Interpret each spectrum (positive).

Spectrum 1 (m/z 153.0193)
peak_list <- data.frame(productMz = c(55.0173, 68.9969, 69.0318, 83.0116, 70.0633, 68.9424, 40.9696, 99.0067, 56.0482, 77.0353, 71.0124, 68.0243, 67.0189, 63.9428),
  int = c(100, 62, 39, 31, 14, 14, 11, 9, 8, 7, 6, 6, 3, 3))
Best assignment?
Fragments with one fitting formula: 71.0124 C3H3O2+, 55.0173 C3H3O+. No formula scored well. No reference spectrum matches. Retention 1.5 min.

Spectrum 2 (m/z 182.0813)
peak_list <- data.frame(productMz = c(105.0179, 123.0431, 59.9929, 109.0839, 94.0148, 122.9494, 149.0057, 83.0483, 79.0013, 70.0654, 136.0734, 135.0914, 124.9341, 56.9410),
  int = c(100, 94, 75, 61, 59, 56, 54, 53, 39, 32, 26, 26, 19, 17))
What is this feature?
Losses from the precursor: CH2O2 to 136.0734. Fragments with one fitting formula: 70.0654 C4H8N+. Possible markers: 70.0654 (proline immonium). No formula scored well. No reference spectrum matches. Retention 1.6 min.

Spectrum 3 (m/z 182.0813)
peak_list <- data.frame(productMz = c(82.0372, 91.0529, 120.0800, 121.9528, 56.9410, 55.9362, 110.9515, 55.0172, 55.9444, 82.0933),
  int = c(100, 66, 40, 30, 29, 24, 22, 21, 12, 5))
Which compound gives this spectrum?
Fragments with one fitting formula: 120.0800 C8H10N+, 55.0172 C3H3O+. Possible markers: 120.0800 (phenylalanine immonium). No formula scored well. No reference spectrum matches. Retention 1.6 min.

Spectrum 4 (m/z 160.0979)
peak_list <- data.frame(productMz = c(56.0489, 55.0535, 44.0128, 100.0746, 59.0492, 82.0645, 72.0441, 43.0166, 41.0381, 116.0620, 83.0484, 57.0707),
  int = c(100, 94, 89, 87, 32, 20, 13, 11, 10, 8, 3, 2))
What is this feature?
[M+H]+ of C7H13NO3, probably C2:0 N-Acyl 5-aminovaleric acid, CC(=O)NCCCCC(=O)O. Estimated probability 0.77. Retention 1.6 min.
Fragment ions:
  100.0746: C5H10NO+ (piece *CCCNC(C)=O)
  82.0645: C5H8N+ (C2H6O3 lost)
  72.0441: C3H6NO+ (C4H8O2 lost)
  59.0492: C3H7O+ (C4H7NO2 lost)
  56.0489: C3H6N+ (C4H8O3 lost)
  55.0535: C4H7+ (C3H7NO3 lost)
  44.0128: CH2NO+ (C6H12O2 lost)
  43.0166: C2H3O+ (C5H11NO2 lost)
  41.0381: C3H5+ (C4H9NO3 lost)
Candidates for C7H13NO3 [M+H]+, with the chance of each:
  C2:0 N-Acyl 5-aminovaleric acid, CC(=O)NCCCCC(=O)O (77%)
  none of these (23%)

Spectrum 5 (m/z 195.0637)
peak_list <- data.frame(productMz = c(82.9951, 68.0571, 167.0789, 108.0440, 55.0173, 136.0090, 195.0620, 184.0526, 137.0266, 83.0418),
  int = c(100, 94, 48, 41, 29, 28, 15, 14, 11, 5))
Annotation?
Tentative composition C8H12NaO4+. A better scan would help confirm this. Much of the strong signal is not assigned to this ion. Retention 1.6 min.

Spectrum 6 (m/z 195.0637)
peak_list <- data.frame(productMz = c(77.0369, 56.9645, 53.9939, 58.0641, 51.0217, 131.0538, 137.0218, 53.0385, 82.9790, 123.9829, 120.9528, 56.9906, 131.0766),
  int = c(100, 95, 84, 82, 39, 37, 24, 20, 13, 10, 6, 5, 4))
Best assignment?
Tentative composition C8H12NaO4+. A better scan would help confirm this. Much of the strong signal is not assigned to this ion. Retention 1.6 min.

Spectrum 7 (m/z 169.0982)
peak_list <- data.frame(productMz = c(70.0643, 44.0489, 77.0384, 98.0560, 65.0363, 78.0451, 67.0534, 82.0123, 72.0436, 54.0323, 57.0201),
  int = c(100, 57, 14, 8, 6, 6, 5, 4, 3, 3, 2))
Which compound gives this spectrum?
Tentatively Cyclo(-Ala-Pro), CC1N=C(O)C2CCCN2C1=O (C8H12N2O2, [M+H]+). Class: Carboxylic acids and derivatives. Estimated probability 0.64. Retention 1.6 min.
Fragment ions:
  77.0384: C6H5+ (C2H8N2O2 lost)
  70.0643: C4H8N+ (C4H5NO2 lost)
  67.0534: C5H7+ (C3H6N2O2 lost)
  44.0489: C2H6N+ (C6H7NO2 lost)
Candidates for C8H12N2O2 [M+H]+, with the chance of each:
  Cyclo(-Ala-Pro), CC1N=C(O)C2CCCN2C1=O (64%)
  none of these (36%)

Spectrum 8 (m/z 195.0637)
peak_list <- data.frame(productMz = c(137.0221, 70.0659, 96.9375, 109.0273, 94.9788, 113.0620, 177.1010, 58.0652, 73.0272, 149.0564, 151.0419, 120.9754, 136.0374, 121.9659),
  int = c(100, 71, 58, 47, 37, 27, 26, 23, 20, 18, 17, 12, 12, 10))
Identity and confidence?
Losses from the precursor: CH2O2 to 149.0564. Fragments with one fitting formula: 73.0272 C3H5O2+, 58.0652 C3H8N+. No formula scored well. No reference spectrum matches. Retention 1.7 min.

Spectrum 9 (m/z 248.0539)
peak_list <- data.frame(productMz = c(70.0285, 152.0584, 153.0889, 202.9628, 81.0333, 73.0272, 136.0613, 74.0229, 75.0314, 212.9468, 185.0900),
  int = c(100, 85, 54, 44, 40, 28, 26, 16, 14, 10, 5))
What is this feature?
Ion formula C10H11NNaO5+; adduct and structure open. This ion alone may not settle the call. Retention 1.7 min.

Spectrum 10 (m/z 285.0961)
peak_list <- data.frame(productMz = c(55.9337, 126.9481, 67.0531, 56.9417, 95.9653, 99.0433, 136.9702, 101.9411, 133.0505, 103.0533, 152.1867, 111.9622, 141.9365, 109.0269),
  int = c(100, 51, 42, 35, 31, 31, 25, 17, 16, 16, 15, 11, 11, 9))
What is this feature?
No formula scored well. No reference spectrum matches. Retention 1.7 min.

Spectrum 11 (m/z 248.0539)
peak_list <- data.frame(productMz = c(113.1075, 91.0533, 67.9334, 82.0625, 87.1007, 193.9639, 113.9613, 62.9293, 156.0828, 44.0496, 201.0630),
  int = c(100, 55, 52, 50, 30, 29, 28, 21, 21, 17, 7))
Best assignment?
Ion formula C10H11NNaO5+; adduct and structure open. This ion alone may not settle the call. Much of the strong signal is not assigned to this ion. Retention 1.7 min.

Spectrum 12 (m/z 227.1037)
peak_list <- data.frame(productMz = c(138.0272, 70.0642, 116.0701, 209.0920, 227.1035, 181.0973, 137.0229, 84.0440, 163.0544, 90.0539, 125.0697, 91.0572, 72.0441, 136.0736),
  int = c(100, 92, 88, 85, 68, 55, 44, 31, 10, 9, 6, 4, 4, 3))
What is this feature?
Likely formula C10H14N2O4 ([M+H]+, ion C10H15N2O4+). Class: Carboxylic acids and derivatives. Estimated probability 0.94. Retention 1.7 min.
Fragment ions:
  227.1035: C10H15N2O4+ precursor
  209.0920: C10H13N2O3+ (H2O lost)
  181.0973: C9H13N2O2+ (CH2O2 lost)
  137.0229: C7H5O3+ (C3H10N2O lost)
  125.0697: C6H9N2O+ (C4H6O3 lost)
  116.0701: C5H10NO2+ (C5H5NO2 lost)
  90.0539: C3H8NO2+ (C7H7NO2 lost)
  84.0440: C4H6NO+ (C6H9NO3 lost)
  70.0642: C4H8N+ (C6H7NO4 lost)

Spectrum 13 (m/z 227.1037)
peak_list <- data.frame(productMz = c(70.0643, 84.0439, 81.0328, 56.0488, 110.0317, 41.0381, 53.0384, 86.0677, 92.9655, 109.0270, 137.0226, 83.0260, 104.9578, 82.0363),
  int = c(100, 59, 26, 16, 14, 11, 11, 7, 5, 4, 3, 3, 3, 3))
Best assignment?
Likely formula C10H14N2O4 ([M+H]+, ion C10H15N2O4+). Class: Carboxylic acids and derivatives. Estimated probability 0.90. Retention 1.7 min.
Fragment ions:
  84.0439: C4H6NO+ (C6H9NO3 lost)
  81.0328: C5H5O+ (C5H10N2O3 lost)
  70.0643: C4H8N+ (C6H7NO4 lost)
  56.0488: C3H6N+ (C7H9NO4 lost)
  53.0384: C4H5+ (C6H10N2O4 lost)
  41.0381: C3H5+ (C7H10N2O4 lost)
Candidates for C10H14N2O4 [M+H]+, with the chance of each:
  Cyclo(Pro-Glu), O=C(O)CCC1NC(=O)C2CCCN2C1=O (42%)
  none of these (58%)

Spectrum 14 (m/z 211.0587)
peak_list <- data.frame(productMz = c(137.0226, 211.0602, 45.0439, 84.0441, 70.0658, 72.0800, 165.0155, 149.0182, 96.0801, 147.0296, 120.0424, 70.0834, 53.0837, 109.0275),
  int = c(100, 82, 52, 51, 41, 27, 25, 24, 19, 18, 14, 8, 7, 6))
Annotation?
Losses from the precursor: C2H6O to 165.0155. No formula scored well. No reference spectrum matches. Retention 1.7 min.

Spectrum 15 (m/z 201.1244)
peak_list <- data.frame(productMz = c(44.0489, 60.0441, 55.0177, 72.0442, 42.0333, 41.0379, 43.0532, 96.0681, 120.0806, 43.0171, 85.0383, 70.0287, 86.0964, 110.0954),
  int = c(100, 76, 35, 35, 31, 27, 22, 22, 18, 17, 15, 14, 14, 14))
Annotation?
Likely formula C9H16N2O3 ([M+H]+, ion C9H17N2O3+). Estimated probability 0.89. Retention 1.8 min.
Fragment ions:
  120.0806: C8H10N+ (CH7NO3 lost)
  110.0954: C7H12N+ (C2H5NO3 lost)
  86.0964: C5H12N+ (C4H5NO3 lost)
  85.0383: C3H5N2O+ (C6H12O2 lost)
  72.0442: C3H6NO+ (C6H11NO2 lost)
  70.0287: C3H4NO+ (C6H13NO2 lost)
  60.0441: C2H6NO+ (C7H11NO2 lost)
  55.0177: C3H3O+ (C6H14N2O2 lost)
  44.0489: C2H6N+ (C7H11NO3 lost)
  43.0532: C3H7+ (C6H10N2O3 lost)
  43.0171: C2H3O+ (C7H14N2O2 lost)
  42.0333: C2H4N+ (C7H13NO3 lost)
  41.0379: C3H5+ (C6H12N2O3 lost)
Candidates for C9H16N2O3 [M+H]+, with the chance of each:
  CC(C)CC1N=C(O)C(CO)N=C1O (9%)
  Cyclo-(Ile-Ser), CCC(C)C1NC(=O)C(CO)NC1=O (4%)
  none of these (87%)

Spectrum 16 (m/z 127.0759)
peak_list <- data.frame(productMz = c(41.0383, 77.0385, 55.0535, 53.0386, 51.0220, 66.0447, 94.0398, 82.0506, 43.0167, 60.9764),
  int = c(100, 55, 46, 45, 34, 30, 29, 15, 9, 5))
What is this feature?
Tentatively CC1CC(C)C(=O)C1=O (C7H10O2, [M+H]+). Estimated probability 0.60. Retention 1.8 min.
Fragment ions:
  94.0398: C6H6O+•
  77.0385: C6H5+ (CH6O2 lost)
  55.0535: C4H7+ (C3H4O2 lost)
  53.0386: C4H5+ (C3H6O2 lost)
  51.0220: C4H3+ (C3H8O2 lost)
  43.0167: C2H3O+ (C5H8O lost)
  41.0383: C3H5+ (C4H6O2 lost)
Candidates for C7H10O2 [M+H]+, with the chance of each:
  CC1CC(C)C(=O)C1=O (60%)
  3,4-Dimethyl-1,2-cyclopentanedione, CC1CC(=O)C(=O)C1C (6%)
  none of these (34%)

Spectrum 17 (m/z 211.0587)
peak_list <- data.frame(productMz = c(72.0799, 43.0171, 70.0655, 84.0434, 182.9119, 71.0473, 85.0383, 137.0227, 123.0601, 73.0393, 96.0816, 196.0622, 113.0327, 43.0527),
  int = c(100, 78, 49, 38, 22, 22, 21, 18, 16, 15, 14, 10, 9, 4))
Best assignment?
Fragments with one fitting formula: 85.0383 C3H5N2O+, 73.0393 C2H5N2O+, 43.0171 C2H3O+. No formula scored well. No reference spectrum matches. Retention 1.8 min.

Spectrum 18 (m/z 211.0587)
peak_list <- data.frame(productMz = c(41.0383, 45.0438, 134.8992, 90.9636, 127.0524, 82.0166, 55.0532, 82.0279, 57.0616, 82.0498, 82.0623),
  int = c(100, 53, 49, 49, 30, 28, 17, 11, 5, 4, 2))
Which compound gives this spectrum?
Tentative composition C8H12NaO5+. A better scan would help confirm this. Much of the strong signal is not assigned to this ion. Retention 1.8 min.

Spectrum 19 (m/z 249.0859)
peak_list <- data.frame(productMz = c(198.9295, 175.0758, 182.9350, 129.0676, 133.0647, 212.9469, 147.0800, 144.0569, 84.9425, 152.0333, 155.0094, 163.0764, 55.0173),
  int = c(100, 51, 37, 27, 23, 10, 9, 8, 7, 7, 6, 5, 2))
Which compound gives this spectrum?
Ion formula C10H14N2NaO4+; adduct and structure open. This ion alone may not settle the call. Much of the strong signal is not assigned to this ion. Retention 1.8 min.

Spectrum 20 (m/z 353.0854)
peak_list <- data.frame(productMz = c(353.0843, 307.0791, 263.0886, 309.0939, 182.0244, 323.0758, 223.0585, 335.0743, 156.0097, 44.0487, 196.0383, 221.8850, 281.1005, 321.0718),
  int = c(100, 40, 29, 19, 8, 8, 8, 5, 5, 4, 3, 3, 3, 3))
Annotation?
Losses from the precursor: CO2 to 309.0939, CH2O2 to 307.0791. Fragments with one fitting formula: 44.0487 C2H6N+. No formula scored well. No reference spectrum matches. Retention 1.8 min.

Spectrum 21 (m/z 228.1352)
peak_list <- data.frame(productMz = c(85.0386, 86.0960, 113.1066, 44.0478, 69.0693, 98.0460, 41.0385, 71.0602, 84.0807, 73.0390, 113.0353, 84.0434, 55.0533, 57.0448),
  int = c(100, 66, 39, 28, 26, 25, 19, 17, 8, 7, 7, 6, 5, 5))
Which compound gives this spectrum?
Tentative composition C10H18N3O3+. Estimated probability 0.71. Retention 1.8 min.
Fragment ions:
  113.1066: C6H13N2+ (C4H5NO3 lost)
  113.0353: C4H5N2O2+ (C6H13NO lost)
  86.0960: C5H12N+ (C5H6N2O3 lost)
  85.0386: C3H5N2O+ (C7H13NO2 lost)
  84.0807: C5H10N+ (C5H8N2O3 lost)
  84.0434: C4H6NO+ (C6H12N2O2 lost)
  73.0390: C2H5N2O+ (C8H13NO2 lost)
  71.0602: C3H7N2+ (C7H11NO3 lost)
  69.0693: C5H9+ (C5H9N3O3 lost)
  57.0448: C2H5N2+ (C8H13NO3 lost)
  55.0533: C4H7+ (C6H11N3O3 lost)
  41.0385: C3H5+ (C7H13N3O3 lost)
Candidates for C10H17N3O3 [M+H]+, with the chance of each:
  CC(C)CC1NC(=O)C(CC(N)=O)NC1=O (23%)
  Cordycedipeptide A, CCC(C)C1NC(=O)C(CC(N)=O)NC1=O (4%)
  N-[5-(2-methylpropyl)-3,6-dioxopiperazin-2-yl]acetamide, CC(=O)NC1NC(=O)C(CC(C)C)NC1=O (3%)
  none of these (70%)

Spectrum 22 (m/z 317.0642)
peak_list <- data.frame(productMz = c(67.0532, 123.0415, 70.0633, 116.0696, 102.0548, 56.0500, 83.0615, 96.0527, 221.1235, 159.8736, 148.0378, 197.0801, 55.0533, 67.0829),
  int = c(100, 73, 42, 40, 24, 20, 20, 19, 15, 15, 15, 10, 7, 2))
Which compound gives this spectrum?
Fragments with one fitting formula: 116.0696 C5H10NO2+, 102.0548 C4H8NO2+, 56.0500 C3H6N+, 55.0533 C4H7+. No formula scored well. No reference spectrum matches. Retention 1.8 min.

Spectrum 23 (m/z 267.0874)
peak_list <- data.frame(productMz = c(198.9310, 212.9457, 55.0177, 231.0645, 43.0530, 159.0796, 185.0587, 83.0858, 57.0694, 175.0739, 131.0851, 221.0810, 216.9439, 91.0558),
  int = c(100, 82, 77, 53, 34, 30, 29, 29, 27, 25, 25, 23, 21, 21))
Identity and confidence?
Tentative composition C13H15O6+. Estimated probability 0.68. Retention 1.8 min.
Fragment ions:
  231.0645: C13H11O4+ (2 H2O lost)
  221.0810: C12H13O4+ (CH2O2 lost)
  185.0587: C12H9O2+ (CH6O4 lost)
  175.0739: C11H11O2+ (C2H4O4 lost)
  159.0796: C11H11O+ (C2H4O5 lost)
  131.0851: C10H11+ (C3H4O6 lost)
  83.0858: C6H11+ (C7H4O6 lost)
  57.0694: C4H9+
  55.0177: C3H3O+
  43.0530: C3H7+

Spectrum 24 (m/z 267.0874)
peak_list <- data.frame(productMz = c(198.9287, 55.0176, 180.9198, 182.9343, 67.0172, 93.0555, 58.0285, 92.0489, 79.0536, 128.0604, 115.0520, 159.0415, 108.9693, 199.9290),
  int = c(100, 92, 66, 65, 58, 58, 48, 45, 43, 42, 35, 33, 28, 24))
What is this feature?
Ion formula C13H15O6+; adduct and structure open. A better scan would help confirm this. Much of the strong signal is not assigned to this ion. Retention 1.8 min.

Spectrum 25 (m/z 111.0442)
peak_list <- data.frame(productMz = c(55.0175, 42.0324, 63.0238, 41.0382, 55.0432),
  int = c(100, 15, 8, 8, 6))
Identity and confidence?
Likely formula C6H6O2 ([M+H]+, ion C6H7O2+). Estimated probability 0.86. Retention 1.9 min.
Fragment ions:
  63.0238: C5H3+ (CH4O2 lost)
  55.0175: C3H3O+ (C3H4O lost)
  41.0382: C3H5+ (C3H2O2 lost)

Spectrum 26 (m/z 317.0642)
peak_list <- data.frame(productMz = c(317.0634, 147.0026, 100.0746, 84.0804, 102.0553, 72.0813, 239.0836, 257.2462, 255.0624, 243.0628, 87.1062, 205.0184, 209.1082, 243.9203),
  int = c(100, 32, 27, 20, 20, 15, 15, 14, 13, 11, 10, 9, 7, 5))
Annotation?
Losses from the precursor: C2H2O3 to 243.0628. Fragments with one fitting formula: 102.0553 C4H8NO2+, 84.0804 C5H10N+, 72.0813 C4H10N+. Possible markers: 84.0804 (lysine or pipecolate immonium). No formula scored well. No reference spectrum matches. Retention 1.9 min.

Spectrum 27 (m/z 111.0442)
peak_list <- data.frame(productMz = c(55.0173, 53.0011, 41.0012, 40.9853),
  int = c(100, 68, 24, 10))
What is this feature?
Likely formula C6H6O2 ([M+H]+, ion C6H7O2+). Estimated probability 0.77. Retention 1.9 min.
Fragment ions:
  55.0173: C3H3O+ (C3H4O lost)
  53.0011: C3HO+ (C3H6O lost)
  41.0012: C2HO+ (C4H6O lost)
Candidates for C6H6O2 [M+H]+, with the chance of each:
  2-Acetylfuran, CC(=O)c1ccco1 (17%)
  none of these (83%)

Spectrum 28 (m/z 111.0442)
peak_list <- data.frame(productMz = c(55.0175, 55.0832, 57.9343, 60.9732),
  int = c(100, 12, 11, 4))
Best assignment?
Likely formula C6H6O2 ([M+H]+, ion C6H7O2+). Estimated probability 0.77. Retention 2.0 min.
Fragment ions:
  55.0175: C3H3O+ (C3H4O lost)
Candidates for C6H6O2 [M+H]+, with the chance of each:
  2-Acetylfuran, CC(=O)c1ccco1 (17%)
  3-ethenoxyfuran, C=COc1ccoc1 (3%)
  none of these (80%)

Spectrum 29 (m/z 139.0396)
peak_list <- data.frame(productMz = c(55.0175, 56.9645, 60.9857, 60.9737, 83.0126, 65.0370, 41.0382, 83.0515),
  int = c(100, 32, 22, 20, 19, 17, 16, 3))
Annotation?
Ion formula C7H7O3+; adduct and structure open. A better scan would help confirm this. Estimated probability 0.97. Retention 2.0 min.
Fragment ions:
  83.0126: C4H3O2+ (C3H4O lost)
  55.0175: C3H3O+ (C4H4O2 lost)
  41.0382: C3H5+ (C4H2O3 lost)
Candidates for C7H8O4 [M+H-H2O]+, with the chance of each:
  4,7-dioxohept-5-enoic acid, O=CC=CC(=O)CCC(=O)O (15%)
  Deoxypatulinic acid, O=C(O)CC1=COCCC1=O (3%)
  none of these (82%)

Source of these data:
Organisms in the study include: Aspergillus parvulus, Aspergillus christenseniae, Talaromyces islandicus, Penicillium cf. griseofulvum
Instrument: 6545 Q-TOF LC/MS
Project: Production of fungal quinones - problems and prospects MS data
